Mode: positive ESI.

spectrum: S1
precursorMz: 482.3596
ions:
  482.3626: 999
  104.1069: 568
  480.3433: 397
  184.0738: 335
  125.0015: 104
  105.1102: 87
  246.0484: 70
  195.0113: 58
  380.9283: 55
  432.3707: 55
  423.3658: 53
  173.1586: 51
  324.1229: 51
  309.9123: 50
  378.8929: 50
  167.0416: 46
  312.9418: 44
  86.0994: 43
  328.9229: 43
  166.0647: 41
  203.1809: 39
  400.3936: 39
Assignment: Ranked ion formulas (unconfirmed): C24H53NO6P+ (57% of fragment height). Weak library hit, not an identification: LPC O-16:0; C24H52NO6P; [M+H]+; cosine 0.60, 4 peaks. Elutes at 4.4 min.

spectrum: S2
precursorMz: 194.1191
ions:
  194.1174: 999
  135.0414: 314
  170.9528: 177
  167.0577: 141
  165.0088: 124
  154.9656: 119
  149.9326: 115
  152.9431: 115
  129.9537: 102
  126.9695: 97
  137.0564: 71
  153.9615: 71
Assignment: Best ion formula, uncertain: C11H16NO2+. A better scan would help confirm this. Elutes at 5.0 min.

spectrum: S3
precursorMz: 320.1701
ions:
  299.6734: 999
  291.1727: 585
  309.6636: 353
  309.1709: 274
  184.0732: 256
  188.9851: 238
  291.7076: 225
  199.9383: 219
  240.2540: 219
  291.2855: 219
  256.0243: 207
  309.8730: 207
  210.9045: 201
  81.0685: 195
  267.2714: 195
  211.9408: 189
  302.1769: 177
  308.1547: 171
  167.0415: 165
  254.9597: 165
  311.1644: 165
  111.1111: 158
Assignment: No annotation. Elutes at 5.1 min.

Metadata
Organism: Mus musculus
Acquired on: maXis
Sample: treatment: saline, Streptococcus; material: serum
Study: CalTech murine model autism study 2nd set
